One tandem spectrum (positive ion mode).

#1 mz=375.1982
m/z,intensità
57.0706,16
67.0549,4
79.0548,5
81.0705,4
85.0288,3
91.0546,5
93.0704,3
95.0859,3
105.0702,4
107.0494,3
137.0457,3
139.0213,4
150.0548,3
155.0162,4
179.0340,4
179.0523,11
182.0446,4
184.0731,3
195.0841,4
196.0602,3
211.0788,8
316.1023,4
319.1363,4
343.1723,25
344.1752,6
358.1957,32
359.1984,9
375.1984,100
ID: Likely formula C22H30O3S ([M+H]+, ion C22H31O3S+). Likely class: Benzene and substituted derivatives. (p = 0.77). tR 194 s.
Ranked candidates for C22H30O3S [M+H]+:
Cc1cc(O)c(C(C)(C)C)cc1S(=O)c1cc(C(C)(C)C)c(O)cc1C: 0.18
Cc1cc(S(=O)c2cc(C)c(O)c(C(C)(C)C)c2)cc(C(C)(C)C)c1O: 0.13
not listed: 0.69
Peak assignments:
m/z 57.0706 C4H9+
m/z 67.0549 C5H7+
m/z 79.0548 C6H7+
m/z 81.0705 C6H9+
m/z 85.0288 C4H5O2+
m/z 91.0546 C7H7+
m/z 93.0704 C7H9+
m/z 95.0859 C7H11+
m/z 105.0702 C8H9+
m/z 107.0494 C7H7O+
m/z 139.0213 C7H7OS+
m/z 155.0162 C7H7O2S+
m/z 179.0523 C10H11OS+
m/z 195.0841 C11H15OS+
m/z 211.0788 C11H15O2S+
m/z 319.1363 C18H23O3S+ loss of C4H8
m/z 343.1723 C21H27O2S+ loss of CH4O
m/z 358.1957 C22H30O2S+•
m/z 375.1984 precursor

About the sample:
Sample origin: Mus musculus
MS platform: Q Exactive
Material: heart slices
Latitude and longitude as deposited: 35.19 N, 97.44 W
Method: C8 column, positive mode, Q Exactive
Extract: methanol-water (1:1)
Project: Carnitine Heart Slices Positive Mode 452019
